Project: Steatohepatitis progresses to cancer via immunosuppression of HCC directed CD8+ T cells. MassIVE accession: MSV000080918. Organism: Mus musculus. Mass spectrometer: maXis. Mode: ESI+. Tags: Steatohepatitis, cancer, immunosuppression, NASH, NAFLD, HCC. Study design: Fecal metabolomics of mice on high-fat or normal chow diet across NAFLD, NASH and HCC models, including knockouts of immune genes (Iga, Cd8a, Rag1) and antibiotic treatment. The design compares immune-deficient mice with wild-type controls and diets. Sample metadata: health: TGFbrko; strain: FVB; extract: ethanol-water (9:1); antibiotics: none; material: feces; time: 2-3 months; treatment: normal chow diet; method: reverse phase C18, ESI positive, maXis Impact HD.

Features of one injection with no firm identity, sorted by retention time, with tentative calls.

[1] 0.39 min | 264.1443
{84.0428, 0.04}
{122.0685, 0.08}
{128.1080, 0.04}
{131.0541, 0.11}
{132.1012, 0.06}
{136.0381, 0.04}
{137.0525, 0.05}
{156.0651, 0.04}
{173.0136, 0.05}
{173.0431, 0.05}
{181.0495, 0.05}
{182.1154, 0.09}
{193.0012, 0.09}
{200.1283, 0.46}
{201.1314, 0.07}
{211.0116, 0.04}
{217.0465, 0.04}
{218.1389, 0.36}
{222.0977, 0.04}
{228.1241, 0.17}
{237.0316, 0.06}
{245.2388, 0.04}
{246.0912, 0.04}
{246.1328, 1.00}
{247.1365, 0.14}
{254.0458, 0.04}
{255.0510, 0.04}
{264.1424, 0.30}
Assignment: Likely formula C11H21NO6 ([M+H]+, ion C11H22NO6+). Likely class: Carboxylic acids and derivatives. This scan alone may not settle the call.
Chance of each structure for C11H21NO6 [M+H]+: CC(C)CC(NCC(=O)C(O)C(O)CO)C(=O)O (0.17); CC(C)CC(NCC1(O)OCC(O)C1O)C(=O)O (in silico) (0.05); something else (0.78)
Peak assignments: 132.1012 C6H14NO2+; 136.0381 C7H6NO2+; 200.1283 C10H18NO3+; 218.1389 C10H20NO4+; 246.1328 C11H20NO5+; 264.1424 C11H22NO6+ (precursor)

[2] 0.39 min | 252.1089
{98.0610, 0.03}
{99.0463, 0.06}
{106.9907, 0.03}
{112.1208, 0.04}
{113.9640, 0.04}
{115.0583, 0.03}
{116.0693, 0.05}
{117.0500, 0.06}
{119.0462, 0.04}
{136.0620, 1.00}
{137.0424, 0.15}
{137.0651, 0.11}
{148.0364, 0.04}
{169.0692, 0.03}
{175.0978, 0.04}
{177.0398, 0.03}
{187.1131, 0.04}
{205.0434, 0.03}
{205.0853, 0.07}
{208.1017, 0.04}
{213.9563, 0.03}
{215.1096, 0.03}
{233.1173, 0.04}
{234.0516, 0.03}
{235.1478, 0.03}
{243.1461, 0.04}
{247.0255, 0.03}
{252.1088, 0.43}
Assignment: Likely formula C10H13N5O3 ([M+H]+, ion C10H14N5O3+).
Chance of each structure for C10H13N5O3 [M+H]+: cordycepin, Nc1ncnc2c1ncn2C1OC(CO)CC1O (0.25); 5'-deoxyadenosine, CC1OC(n2cnc3c(N)ncnc32)C(O)C1O (0.06); Oxetanocin A, Nc1ncnc2c1ncn2C1OC(CO)C1CO (0.04); something else (0.65)
Peak assignments: 136.0620 C5H6N5+; 252.1088 C10H14N5O3+ (precursor)

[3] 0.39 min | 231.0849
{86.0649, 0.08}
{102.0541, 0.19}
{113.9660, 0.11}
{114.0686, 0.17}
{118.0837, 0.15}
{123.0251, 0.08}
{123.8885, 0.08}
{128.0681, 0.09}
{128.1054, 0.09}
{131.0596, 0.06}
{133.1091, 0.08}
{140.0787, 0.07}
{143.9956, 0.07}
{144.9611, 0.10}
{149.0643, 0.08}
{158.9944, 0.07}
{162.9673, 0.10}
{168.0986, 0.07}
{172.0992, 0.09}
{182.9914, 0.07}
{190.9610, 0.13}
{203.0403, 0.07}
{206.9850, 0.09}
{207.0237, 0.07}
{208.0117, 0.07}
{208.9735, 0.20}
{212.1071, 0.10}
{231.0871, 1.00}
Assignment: Small ions: 131.0596 C8H7N2+, 102.0541 C4H8NO2+.

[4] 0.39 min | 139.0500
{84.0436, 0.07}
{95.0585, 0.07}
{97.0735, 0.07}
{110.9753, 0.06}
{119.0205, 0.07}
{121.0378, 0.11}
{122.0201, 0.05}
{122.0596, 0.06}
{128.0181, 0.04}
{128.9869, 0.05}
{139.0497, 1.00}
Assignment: Likely formula C6H6N2O2 ([M+H]+, ion C6H7N2O2+).

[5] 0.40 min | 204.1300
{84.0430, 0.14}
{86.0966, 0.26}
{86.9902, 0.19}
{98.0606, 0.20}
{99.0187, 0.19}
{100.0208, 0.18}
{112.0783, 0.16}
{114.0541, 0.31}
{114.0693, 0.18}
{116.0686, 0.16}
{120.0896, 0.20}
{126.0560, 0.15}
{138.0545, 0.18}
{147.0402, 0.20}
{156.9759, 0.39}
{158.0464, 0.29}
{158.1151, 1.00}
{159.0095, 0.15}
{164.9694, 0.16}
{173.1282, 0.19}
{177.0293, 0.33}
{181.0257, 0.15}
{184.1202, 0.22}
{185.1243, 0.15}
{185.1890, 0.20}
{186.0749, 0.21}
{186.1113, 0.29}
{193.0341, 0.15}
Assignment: No annotation.

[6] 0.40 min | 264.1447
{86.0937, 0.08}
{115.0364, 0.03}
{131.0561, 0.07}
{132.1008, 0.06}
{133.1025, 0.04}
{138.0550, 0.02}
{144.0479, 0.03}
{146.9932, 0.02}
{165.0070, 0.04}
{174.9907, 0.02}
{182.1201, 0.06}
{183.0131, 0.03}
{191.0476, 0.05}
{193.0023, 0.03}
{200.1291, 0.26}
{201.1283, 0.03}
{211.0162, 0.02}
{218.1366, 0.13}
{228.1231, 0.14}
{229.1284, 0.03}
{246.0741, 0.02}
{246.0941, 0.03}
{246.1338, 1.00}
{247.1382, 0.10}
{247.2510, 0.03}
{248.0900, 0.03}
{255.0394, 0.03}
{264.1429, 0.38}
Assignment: Likely formula C11H21NO6 ([M+H]+, ion C11H22NO6+). Likely class: Carboxylic acids and derivatives. This scan alone may not settle the call.
Chance of each structure for C11H21NO6 [M+H]+: CC(C)CC(NCC(=O)C(O)C(O)CO)C(=O)O (0.17); CC(C)CC(NCC1(O)OCC(O)C1O)C(=O)O (in silico) (0.05); something else (0.78)
Peak assignments: 132.1008 C6H14NO2+; 228.1231 C11H18NO4+; 246.1338 C11H20NO5+; 264.1429 C11H22NO6+ (precursor)

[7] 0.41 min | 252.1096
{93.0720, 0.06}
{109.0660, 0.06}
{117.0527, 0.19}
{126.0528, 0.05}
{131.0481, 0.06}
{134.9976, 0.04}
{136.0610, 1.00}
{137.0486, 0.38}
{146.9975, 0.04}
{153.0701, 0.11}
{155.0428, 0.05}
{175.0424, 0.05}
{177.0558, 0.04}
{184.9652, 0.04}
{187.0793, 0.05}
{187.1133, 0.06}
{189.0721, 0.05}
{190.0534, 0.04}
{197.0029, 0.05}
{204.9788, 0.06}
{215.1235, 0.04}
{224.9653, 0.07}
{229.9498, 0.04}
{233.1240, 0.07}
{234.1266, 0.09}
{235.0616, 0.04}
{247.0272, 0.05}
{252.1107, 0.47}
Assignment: [M+H]+ of C10H13N5O3; a weak lead is Deoxyadenosine, Nc1ncnc2c1ncn2C1CC(O)C(CO)O1 or something close to it.
Chance of each structure for C10H13N5O3 [M+H]+: cordycepin, Nc1ncnc2c1ncn2C1OC(CO)CC1O (0.25); Deoxyadenosine, Nc1ncnc2c1ncn2C1CC(O)C(CO)O1 (0.06); something else (0.69)
Peak assignments: 136.0610 C5H6N5+; 252.1107 C10H14N5O3+ (precursor)

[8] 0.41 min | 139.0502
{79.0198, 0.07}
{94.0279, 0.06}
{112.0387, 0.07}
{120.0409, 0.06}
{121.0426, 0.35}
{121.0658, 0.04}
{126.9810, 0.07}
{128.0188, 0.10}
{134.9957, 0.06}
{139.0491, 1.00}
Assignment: Likely formula C6H6N2O2 ([M+H]+, ion C6H7N2O2+).

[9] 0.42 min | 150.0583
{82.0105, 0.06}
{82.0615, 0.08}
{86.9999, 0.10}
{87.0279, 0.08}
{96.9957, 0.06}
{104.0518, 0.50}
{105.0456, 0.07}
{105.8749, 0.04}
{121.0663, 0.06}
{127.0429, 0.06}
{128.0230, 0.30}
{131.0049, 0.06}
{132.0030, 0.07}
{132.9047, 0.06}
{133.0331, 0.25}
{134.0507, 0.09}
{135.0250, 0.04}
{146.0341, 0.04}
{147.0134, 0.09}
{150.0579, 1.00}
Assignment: Likely formula C5H11NO2S ([M+H]+, ion C5H12NO2S+).

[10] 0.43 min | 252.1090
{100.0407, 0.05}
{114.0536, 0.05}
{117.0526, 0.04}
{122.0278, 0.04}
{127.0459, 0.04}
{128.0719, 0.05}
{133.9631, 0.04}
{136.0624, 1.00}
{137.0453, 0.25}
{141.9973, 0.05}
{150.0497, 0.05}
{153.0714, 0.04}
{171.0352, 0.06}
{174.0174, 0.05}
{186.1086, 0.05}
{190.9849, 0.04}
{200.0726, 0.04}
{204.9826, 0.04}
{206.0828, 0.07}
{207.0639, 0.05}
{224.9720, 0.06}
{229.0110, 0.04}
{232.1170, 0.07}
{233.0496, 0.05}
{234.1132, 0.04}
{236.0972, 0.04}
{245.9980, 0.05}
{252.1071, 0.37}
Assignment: [M+H]+ of C10H13N5O3; a weak lead is cordycepin, Nc1ncnc2c1ncn2C1OC(CO)CC1O or something close to it.
Chance of each structure for C10H13N5O3 [M+H]+: cordycepin, Nc1ncnc2c1ncn2C1OC(CO)CC1O (0.34); 5'-deoxyadenosine, CC1OC(n2cnc3c(N)ncnc32)C(O)C1O (0.04); Deoxyadenosine, Nc1ncnc2c1ncn2C1CC(O)C(CO)O1 (0.04); something else (0.58)
Peak assignments: 136.0624 C5H6N5+; 137.0453 C5H5N4O+; 252.1071 C10H14N5O3+ (precursor)

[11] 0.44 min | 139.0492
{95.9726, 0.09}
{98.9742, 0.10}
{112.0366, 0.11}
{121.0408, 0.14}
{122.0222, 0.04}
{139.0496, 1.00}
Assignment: Likely formula C6H6N2O2 ([M+H]+, ion C6H7N2O2+).

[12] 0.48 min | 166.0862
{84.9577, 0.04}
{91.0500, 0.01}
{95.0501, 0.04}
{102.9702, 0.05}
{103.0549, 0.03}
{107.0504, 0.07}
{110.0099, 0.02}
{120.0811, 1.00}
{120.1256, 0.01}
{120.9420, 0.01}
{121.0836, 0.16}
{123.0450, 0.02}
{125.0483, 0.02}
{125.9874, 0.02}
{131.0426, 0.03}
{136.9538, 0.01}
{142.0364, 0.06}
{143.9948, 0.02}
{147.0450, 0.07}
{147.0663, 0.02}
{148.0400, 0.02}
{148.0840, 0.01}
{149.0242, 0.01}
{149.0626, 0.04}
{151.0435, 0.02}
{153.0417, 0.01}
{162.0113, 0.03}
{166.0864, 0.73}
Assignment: The ion is C9H12NO2+. This scan alone may not settle the call.
Chance of each structure: Cinnamic acid, O=C(O)C=Cc1ccccc1 as [M+NH4]+ (0.26); Phenylalanine, NC(Cc1ccccc1)C(=O)O as [M+H]+ (0.10); something else (0.64)
Peak assignments: 120.0811 C8H10N+; 166.0864 C9H12NO2+ (precursor)

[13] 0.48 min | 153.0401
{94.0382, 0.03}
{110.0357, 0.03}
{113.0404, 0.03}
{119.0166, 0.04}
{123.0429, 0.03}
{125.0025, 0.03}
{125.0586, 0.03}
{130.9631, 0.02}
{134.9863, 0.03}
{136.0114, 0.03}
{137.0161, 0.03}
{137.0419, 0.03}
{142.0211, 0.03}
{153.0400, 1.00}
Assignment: The ion is C5H5N4O2+. This scan alone may not settle the call.

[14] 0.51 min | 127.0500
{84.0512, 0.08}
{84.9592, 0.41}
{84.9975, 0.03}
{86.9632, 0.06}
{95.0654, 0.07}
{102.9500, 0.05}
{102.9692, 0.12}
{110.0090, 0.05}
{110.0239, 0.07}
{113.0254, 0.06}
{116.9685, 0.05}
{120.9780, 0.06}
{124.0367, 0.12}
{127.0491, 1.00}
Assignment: The ion is C5H7N2O2+. This scan alone may not settle the call.

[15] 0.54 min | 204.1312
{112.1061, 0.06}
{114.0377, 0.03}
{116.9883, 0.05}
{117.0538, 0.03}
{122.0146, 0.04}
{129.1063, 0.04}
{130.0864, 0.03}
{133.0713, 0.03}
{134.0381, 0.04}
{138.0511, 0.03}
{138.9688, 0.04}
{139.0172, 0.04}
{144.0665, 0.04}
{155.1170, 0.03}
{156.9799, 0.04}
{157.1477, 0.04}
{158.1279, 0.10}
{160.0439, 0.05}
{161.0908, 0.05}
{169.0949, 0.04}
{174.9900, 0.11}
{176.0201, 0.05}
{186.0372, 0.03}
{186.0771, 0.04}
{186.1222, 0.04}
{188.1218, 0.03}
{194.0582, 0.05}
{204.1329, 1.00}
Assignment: Neutral losses: H2O + NH3 to 169.0949.

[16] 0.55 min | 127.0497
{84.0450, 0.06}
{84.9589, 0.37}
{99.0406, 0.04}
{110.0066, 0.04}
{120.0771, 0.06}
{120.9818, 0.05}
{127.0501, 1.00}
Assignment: Tentative composition C5H7N2O2+. This scan alone may not settle the call.

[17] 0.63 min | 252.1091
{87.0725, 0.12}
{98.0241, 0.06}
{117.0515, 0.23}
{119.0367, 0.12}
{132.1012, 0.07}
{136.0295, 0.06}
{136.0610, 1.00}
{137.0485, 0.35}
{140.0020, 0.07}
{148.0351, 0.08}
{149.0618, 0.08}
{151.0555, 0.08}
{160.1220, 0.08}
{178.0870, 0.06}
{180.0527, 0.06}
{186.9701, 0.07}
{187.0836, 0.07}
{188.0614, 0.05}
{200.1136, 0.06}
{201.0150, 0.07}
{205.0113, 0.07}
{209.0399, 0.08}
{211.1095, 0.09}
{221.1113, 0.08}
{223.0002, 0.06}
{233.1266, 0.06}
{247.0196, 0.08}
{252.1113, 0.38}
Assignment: Likely formula C10H13N5O3 ([M+H]+, ion C10H14N5O3+).
Chance of each structure for C10H13N5O3 [M+H]+: cordycepin, Nc1ncnc2c1ncn2C1OC(CO)CC1O (0.25); Deoxyadenosine, Nc1ncnc2c1ncn2C1CC(O)C(CO)O1 (0.11); 5'-deoxyadenosine, CC1OC(n2cnc3c(N)ncnc32)C(O)C1O (0.07); Oxetanocin A, Nc1ncnc2c1ncn2C1OC(CO)C1CO (0.04); something else (0.53)
Peak assignments: 98.0241 C4H4NO2+; 119.0367 C7H5NO+•; 136.0610 C5H6N5+; 252.1113 C10H14N5O3+ (precursor)

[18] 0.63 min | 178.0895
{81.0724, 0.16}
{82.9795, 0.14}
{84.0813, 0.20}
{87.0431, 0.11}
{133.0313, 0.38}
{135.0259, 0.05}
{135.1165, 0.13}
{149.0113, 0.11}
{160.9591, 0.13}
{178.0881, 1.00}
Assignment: Likely formula C7H15NO2S ([M+H]+, ion C7H16NO2S+).

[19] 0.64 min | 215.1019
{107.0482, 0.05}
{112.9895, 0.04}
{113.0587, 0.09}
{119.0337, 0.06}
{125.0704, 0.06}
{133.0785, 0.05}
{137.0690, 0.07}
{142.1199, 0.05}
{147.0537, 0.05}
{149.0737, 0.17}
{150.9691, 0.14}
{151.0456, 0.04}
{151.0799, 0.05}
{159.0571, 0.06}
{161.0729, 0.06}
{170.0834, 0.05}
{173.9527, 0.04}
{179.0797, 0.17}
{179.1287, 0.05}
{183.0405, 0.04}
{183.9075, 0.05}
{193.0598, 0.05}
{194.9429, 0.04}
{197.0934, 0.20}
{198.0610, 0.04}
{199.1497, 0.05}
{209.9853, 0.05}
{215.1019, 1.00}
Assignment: The ion is C9H15N2O4+. This scan alone may not settle the call.
